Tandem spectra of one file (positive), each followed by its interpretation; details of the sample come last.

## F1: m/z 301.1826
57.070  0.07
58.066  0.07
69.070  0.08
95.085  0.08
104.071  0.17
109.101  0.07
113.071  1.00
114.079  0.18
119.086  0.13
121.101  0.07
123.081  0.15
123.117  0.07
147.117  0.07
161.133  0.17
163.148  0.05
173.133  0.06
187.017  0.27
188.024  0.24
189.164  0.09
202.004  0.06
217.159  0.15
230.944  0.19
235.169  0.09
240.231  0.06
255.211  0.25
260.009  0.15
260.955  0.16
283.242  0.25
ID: Fragments with one fitting formula: 163.148 C12H19+, 123.117 C9H15+, 123.081 C8H11O+, 121.101 C9H13+, 109.101 C8H13+, 95.085 C7H11+, 69.070 C5H9+, 58.066 C3H8N+, 57.070 C4H9+. RT 389 s.

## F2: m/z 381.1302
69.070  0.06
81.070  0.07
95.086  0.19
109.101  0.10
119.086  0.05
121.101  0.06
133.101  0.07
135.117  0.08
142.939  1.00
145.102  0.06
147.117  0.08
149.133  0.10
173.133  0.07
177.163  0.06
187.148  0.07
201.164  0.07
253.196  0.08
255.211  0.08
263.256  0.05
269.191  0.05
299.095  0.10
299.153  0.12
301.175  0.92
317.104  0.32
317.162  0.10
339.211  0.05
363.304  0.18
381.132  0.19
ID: Ion formula probably C17H30ClO3S2+. Confidence 0.61. RT 327 s.
Peaks:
- 381.132 = precursor
- 301.175 = C17H30ClS+ (SO3 lost)
- 201.164 = C15H21+ (C2H9ClO3S2 lost)
- 187.148 = C14H19+ (C3H11ClO3S2 lost)
- 177.163 = C13H21+
- 173.133 = C13H17+
- 149.133 = C11H17+
- 147.117 = C11H15+
- 145.102 = C11H13+
- 142.939 = C2H4ClOS2+
- 135.117 = C10H15+
- 133.101 = C10H13+
- 121.101 = C9H13+
- 119.086 = C9H11+
- 109.101 = C8H13+
- 95.086 = C7H11+
- 81.070 = C6H9+
- 69.070 = C5H9+

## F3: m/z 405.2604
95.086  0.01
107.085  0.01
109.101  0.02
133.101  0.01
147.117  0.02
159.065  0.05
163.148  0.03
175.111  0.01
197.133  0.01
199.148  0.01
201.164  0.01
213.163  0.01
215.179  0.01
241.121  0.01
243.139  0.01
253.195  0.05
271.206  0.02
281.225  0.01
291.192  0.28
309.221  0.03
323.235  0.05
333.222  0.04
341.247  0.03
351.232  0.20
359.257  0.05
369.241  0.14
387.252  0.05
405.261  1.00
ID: Neutral losses: H2O to 387.252, 2 H2O to 369.241, CH2O2 to 359.257, CH2O2 + H2O to 341.247. Fragments with one fitting formula: 163.148 C12H19+, 159.065 C7H11O4+, 147.117 C11H15+, 109.101 C8H13+. RT 325 s.

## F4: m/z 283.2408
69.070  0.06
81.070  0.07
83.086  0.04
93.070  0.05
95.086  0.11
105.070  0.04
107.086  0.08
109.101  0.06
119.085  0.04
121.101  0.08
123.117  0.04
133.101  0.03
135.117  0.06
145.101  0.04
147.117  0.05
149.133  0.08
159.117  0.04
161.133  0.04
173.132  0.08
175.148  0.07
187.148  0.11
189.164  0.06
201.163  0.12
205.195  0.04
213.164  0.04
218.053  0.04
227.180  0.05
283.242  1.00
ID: Ion formula probably C21H31+. Confidence 0.79. RT 384 s.
Peaks:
- 283.242 = precursor
- 227.180 = C17H23+ (C4H8 lost)
- 213.164 = C16H21+ (C5H10 lost)
- 205.195 = C15H25+ (C6H6 lost)
- 201.163 = C15H21+ (C6H10 lost)
- 189.164 = C14H21+ (C7H10 lost)
- 187.148 = C14H19+ (C7H12 lost)
- 175.148 = C13H19+ (C8H12 lost)
- 173.132 = C13H17+ (C8H14 lost)
- 161.133 = C12H17+ (C9H14 lost)
- 159.117 = C12H15+ (C9H16 lost)
- 149.133 = C11H17+ (C10H14 lost)
- 147.117 = C11H15+ (C10H16 lost)
- 145.101 = C11H13+ (C10H18 lost)
- 135.117 = C10H15+ (C11H16 lost)
- 133.101 = C10H13+ (C11H18 lost)
- 123.117 = C9H15+ (C12H16 lost)
- 121.101 = C9H13+ (C12H18 lost)
- 119.085 = C9H11+ (C12H20 lost)
- 109.101 = C8H13+ (C13H18 lost)
- 107.086 = C8H11+ (C13H20 lost)
- 105.070 = C8H9+ (C13H22 lost)
- 95.086 = C7H11+ (C14H20 lost)
- 93.070 = C7H9+ (C14H22 lost)
- 83.086 = C6H11+
- 81.070 = C6H9+
- 69.070 = C5H9+
Structure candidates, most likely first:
- 0.16 C=CC1CCC2C3C(O)CC4CC(O)CCC4(C)C3CCC12C as [M+H-2H2O]+
- 0.10 C=CC1CCC2C3CCC4CC(O)CCC4(C)C3CC(O)C12C as [M+H-2H2O]+
- 0.09 C=CC1CCC2C(=CC=C3CCCCC3=C)CCCC12C as [M+H]+
- 0.03 3alpha-hydroxy-5alpha-pregnan-20-one, CC(=O)C1CCC2C3CCC4CC(O)CCC4(C)C3CCC12C as [M+H-2H2O]+
- 0.62 not listed

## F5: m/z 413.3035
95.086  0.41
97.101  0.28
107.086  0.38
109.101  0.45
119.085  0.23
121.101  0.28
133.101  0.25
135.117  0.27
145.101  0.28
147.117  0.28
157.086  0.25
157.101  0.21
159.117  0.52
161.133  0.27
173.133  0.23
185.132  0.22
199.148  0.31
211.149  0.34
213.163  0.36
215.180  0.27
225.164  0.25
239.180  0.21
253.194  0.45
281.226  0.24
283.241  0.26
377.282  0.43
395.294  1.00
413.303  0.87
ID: Ion C27H41O3+, likely [M+H-2H2O]+ of C27H44O5; structure open. Likely class: Steroids and steroid derivatives. Confidence 0.75. RT 337 s.
Peaks:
- 413.303 = precursor
- 395.294 = C27H39O2+ (H2O lost)
- 283.241 = C21H31+ (C6H10O3 lost)
- 281.226 = C21H29+ (C6H12O3 lost)
- 239.180 = C18H23+ (C9H18O3 lost)
- 225.164 = C17H21+ (C10H20O3 lost)
- 215.180 = C16H23+ (C11H18O3 lost)
- 213.163 = C16H21+
- 211.149 = C16H19+
- 199.148 = C15H19+
- 185.132 = C14H17+
- 173.133 = C13H17+
- 161.133 = C12H17+
- 159.117 = C12H15+
- 157.101 = C12H13+
- 157.086 = C8H13O3+
- 147.117 = C11H15+
- 145.101 = C11H13+
- 135.117 = C10H15+
- 133.101 = C10H13+
- 121.101 = C9H13+
- 119.085 = C9H11+
- 109.101 = C8H13+
- 107.086 = C8H11+
- 97.101 = C7H13+
- 95.086 = C7H11+

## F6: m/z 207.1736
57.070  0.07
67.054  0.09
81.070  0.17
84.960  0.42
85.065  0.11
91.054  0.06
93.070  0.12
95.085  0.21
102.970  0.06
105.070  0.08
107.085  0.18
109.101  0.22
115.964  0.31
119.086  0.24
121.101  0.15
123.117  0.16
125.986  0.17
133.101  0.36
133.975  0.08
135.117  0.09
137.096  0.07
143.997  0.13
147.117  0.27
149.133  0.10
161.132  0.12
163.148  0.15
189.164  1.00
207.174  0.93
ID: Ion C14H23O+, likely [M+H]+ of C14H22O; structure open. Confidence 0.74. RT 370 s.
Peaks:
- 207.174 = precursor
- 189.164 = C14H21+ (H2O lost)
- 163.148 = C12H19+ (C2H4O lost)
- 161.132 = C12H17+ (C2H6O lost)
- 149.133 = C11H17+ (C3H6O lost)
- 147.117 = C11H15+ (C3H8O lost)
- 137.096 = C9H13O+ (C5H10 lost)
- 135.117 = C10H15+ (C4H8O lost)
- 133.101 = C10H13+ (C4H10O lost)
- 123.117 = C9H15+ (C5H8O lost)
- 121.101 = C9H13+ (C5H10O lost)
- 119.086 = C9H11+ (C5H12O lost)
- 109.101 = C8H13+ (C6H10O lost)
- 107.085 = C8H11+ (C6H12O lost)
- 105.070 = C8H9+ (C6H14O lost)
- 95.085 = C7H11+ (C7H12O lost)
- 93.070 = C7H9+ (C7H14O lost)
- 91.054 = C7H7+ (C7H16O lost)
- 85.065 = C5H9O+ (C9H14 lost)
- 81.070 = C6H9+ (C8H14O lost)
- 67.054 = C5H7+ (C9H16O lost)
- 57.070 = C4H9+ (C10H14O lost)

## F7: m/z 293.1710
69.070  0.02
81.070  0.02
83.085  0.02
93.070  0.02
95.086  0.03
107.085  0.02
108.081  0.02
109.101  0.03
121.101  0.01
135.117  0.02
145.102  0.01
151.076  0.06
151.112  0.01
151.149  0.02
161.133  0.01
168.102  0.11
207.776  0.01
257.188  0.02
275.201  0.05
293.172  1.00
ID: Ion formula probably C15H26NaO4+. Confidence 0.74. RT 328 s.
Peaks:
- 293.172 = precursor
- 161.133 = C12H17+ (C3H9NaO4 lost)
- 151.149 = C11H19+ (C4H7NaO4 lost)
- 151.112 = C10H15O+ (C5H11NaO3 lost)
- 151.076 = C9H11O2+ (C6H15NaO2 lost)
- 145.102 = C11H13+ (C4H13NaO4 lost)
- 135.117 = C10H15+ (C5H11NaO4 lost)
- 121.101 = C9H13+ (C6H13NaO4 lost)
- 109.101 = C8H13+ (C7H13NaO4 lost)
- 107.085 = C8H11+ (C7H15NaO4 lost)
- 95.086 = C7H11+ (C8H15NaO4 lost)
- 93.070 = C7H9+
- 83.085 = C6H11+
- 81.070 = C6H9+
- 69.070 = C5H9+

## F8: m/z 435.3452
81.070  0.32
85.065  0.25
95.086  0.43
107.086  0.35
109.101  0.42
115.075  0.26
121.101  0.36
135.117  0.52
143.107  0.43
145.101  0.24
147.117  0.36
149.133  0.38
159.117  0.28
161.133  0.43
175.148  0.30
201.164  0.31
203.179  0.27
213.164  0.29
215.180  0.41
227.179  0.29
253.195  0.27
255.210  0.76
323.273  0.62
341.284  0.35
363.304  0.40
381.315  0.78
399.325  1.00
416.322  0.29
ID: [M+H-H2O]+ of C27H48O5; probably Latimerol, CC(CCCC(CO)CO)C1CCC2C3C(O)CC4CC(O)CCC4(C)C3CC(O)C12C or a near isomer. Likely class: Steroids and steroid derivatives. Confidence 0.79. RT 362 s.
Peaks:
- 399.325 = C27H43O2+ (2 H2O lost)
- 381.315 = C27H41O+ (3 H2O lost)
- 363.304 = C27H39+ (H8O4 lost)
- 341.284 = C24H37O+ (C3H10O3 lost)
- 323.273 = C24H35+ (C3H12O4 lost)
- 227.179 = C17H23+
- 215.180 = C16H23+
- 213.164 = C16H21+
- 203.179 = C15H23+
- 201.164 = C15H21+
- 175.148 = C13H19+
- 161.133 = C12H17+
- 159.117 = C12H15+
- 149.133 = C11H17+
- 147.117 = C11H15+
- 145.101 = C11H13+
- 143.107 = C8H15O2+
- 135.117 = C10H15+
- 121.101 = C9H13+
- 115.075 = C6H11O2+
- 109.101 = C8H13+
- 107.086 = C8H11+
- 95.086 = C7H11+
- 85.065 = C5H9O+
- 81.070 = C6H9+

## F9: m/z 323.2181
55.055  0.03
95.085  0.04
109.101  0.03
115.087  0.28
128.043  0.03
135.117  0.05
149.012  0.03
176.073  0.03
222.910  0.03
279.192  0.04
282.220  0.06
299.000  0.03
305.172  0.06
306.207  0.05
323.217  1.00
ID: Fragments with one fitting formula: 115.087 C5H11N2O+, 109.101 C8H13+, 95.085 C7H11+, 55.055 C4H7+. RT 347 s.

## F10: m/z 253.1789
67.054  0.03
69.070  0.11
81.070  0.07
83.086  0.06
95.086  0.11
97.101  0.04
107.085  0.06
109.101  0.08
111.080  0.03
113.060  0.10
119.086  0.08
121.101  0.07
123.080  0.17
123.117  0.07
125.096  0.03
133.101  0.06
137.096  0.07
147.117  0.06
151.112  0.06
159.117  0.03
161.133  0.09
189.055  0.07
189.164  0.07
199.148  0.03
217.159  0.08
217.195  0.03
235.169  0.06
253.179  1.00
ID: Ion C15H25O3+, likely [M+H]+ of C15H24O3; structure open. Confidence 0.82. RT 389 s.
Peaks:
- 253.179 = precursor
- 235.169 = C15H23O2+ (H2O lost)
- 217.159 = C15H21O+ (2 H2O lost)
- 199.148 = C15H19+ (3 H2O lost)
- 189.164 = C14H21+ (CH2O2 + H2O lost)
- 161.133 = C12H17+ (C3H8O3 lost)
- 159.117 = C12H15+ (C3H10O3 lost)
- 151.112 = C10H15O+ (C5H10O2 lost)
- 147.117 = C11H15+ (C4H10O3 lost)
- 137.096 = C9H13O+ (C6H12O2 lost)
- 133.101 = C10H13+ (C5H12O3 lost)
- 125.096 = C8H13O+ (C7H12O2 lost)
- 123.117 = C9H15+ (C6H10O3 lost)
- 123.080 = C8H11O+ (C7H14O2 lost)
- 121.101 = C9H13+ (C6H12O3 lost)
- 119.086 = C9H11+ (C6H14O3 lost)
- 113.060 = C6H9O2+ (C9H16O lost)
- 111.080 = C7H11O+ (C8H14O2 lost)
- 109.101 = C8H13+ (C7H12O3 lost)
- 107.085 = C8H11+ (C7H14O3 lost)
- 97.101 = C7H13+ (C8H12O3 lost)
- 95.086 = C7H11+ (C8H14O3 lost)
- 83.086 = C6H11+ (C9H14O3 lost)
- 81.070 = C6H9+ (C9H16O3 lost)
- 69.070 = C5H9+ (C10H16O3 lost)
- 67.054 = C5H7+ (C10H18O3 lost)

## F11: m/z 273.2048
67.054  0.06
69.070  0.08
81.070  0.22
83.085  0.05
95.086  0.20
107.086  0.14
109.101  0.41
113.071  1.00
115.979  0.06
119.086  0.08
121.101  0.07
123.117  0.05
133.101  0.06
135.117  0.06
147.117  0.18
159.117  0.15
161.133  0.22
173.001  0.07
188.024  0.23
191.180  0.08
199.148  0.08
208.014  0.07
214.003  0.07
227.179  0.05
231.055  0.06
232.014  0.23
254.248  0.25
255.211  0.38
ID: Ion formula probably C15H29O4+. This ion alone may not settle the call. RT 360 s.

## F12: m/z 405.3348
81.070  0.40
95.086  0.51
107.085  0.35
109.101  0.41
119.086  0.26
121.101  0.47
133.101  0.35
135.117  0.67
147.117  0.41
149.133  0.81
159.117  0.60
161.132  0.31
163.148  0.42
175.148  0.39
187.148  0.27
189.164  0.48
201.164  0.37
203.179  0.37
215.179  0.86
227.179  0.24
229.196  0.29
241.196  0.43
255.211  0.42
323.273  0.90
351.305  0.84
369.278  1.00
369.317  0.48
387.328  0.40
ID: Ion formula probably C26H45O3+. Likely class: Steroids and steroid derivatives. Confidence 0.88. RT 397 s.
Peaks:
- 351.305 = C26H39+ (3 H2O lost)
- 323.273 = C24H35+ (C2H10O3 lost)
- 229.196 = C17H25+ (C9H20O3 lost)
- 215.179 = C16H23+ (C10H22O3 lost)
- 203.179 = C15H23+
- 201.164 = C15H21+
- 189.164 = C14H21+
- 187.148 = C14H19+
- 175.148 = C13H19+
- 163.148 = C12H19+
- 161.132 = C12H17+
- 159.117 = C12H15+
- 149.133 = C11H17+
- 147.117 = C11H15+
- 135.117 = C10H15+
- 133.101 = C10H13+
- 121.101 = C9H13+
- 119.086 = C9H11+
- 109.101 = C8H13+
- 107.085 = C8H11+
- 95.086 = C7H11+
- 81.070 = C6H9+
Structure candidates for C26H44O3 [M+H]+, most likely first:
- 0.11 CC(CCC(O)CCO)C1CCC2C3CC=C4CC(O)CCC4(C)C3CCC12C
- 0.89 not listed

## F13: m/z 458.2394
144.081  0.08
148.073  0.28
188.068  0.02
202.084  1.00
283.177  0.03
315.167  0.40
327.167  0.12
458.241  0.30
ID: Fragments with one fitting formula: 144.081 C10H10N+. Candidate ion formulas, none certain: C26H33N3NaO3+ (100% of fragment height). RT 355 s.

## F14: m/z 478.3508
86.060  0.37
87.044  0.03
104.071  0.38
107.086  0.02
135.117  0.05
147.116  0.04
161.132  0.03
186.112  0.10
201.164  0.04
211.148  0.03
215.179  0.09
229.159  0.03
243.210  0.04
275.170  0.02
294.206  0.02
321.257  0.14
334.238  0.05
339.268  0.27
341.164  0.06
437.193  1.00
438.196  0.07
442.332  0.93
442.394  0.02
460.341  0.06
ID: Ion C28H48NO5+, likely [M+H]+ of C28H47NO5; structure open. Likely class: Steroids and steroid derivatives. Confidence 0.90. RT 356 s.
Peaks:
- 460.341 = C28H46NO4+ (H2O lost)
- 442.332 = C28H44NO3+ (2 H2O lost)
- 334.238 = C20H32NO3+ (C8H16O2 lost)
- 243.210 = C18H27+
- 215.179 = C16H23+
- 201.164 = C15H21+
- 186.112 = C9H16NO3+
- 135.117 = C10H15+
- 104.071 = C4H10NO2+
- 86.060 = C4H8NO+
Structure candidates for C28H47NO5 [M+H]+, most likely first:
- 0.12 CC(CCC(=O)NCCCC(=O)O)C1CCC2C3CCC4CC(O)CCC4(C)C3CC(O)C12C (in silico)
- 0.88 not listed

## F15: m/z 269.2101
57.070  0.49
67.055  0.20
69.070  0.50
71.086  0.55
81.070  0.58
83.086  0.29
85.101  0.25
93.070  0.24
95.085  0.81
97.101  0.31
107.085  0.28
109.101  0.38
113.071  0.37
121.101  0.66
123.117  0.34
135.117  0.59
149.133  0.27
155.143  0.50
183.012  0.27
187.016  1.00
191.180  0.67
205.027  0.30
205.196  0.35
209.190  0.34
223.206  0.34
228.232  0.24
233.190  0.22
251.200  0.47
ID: Ion formula C16H29O3+; adduct and structure open. Confidence 0.98. RT 397 s.
Peaks:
- 251.200 = C16H27O2+ (H2O lost)
- 233.190 = C16H25O+ (2 H2O lost)
- 223.206 = C15H27O+ (CH2O2 lost)
- 209.190 = C14H25O+ (C2H4O2 lost)
- 205.196 = C15H25+ (CH2O2 + H2O lost)
- 191.180 = C14H23+ (C2H6O3 lost)
- 155.143 = C10H19O+ (C6H10O2 lost)
- 149.133 = C11H17+ (C5H12O3 lost)
- 135.117 = C10H15+ (C6H14O3 lost)
- 123.117 = C9H15+ (C7H14O3 lost)
- 121.101 = C9H13+ (C7H16O3 lost)
- 109.101 = C8H13+ (C8H16O3 lost)
- 107.085 = C8H11+ (C8H18O3 lost)
- 97.101 = C7H13+ (C9H16O3 lost)
- 95.085 = C7H11+ (C9H18O3 lost)
- 93.070 = C7H9+ (C9H20O3 lost)
- 85.101 = C6H13+ (C10H16O3 lost)
- 83.086 = C6H11+ (C10H18O3 lost)
- 81.070 = C6H9+ (C10H20O3 lost)
- 71.086 = C5H11+ (C11H18O3 lost)
- 69.070 = C5H9+
- 67.055 = C5H7+
- 57.070 = C4H9+

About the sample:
Sample origin: Felis chaus
Instrument: Q Exactive
Preparation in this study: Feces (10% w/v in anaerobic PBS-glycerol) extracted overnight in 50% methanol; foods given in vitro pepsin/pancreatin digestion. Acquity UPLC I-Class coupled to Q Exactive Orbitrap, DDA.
Material: feces
Extract: 50% methanol
Method: LC-MS/MS, Q Exactive, DDA
Study: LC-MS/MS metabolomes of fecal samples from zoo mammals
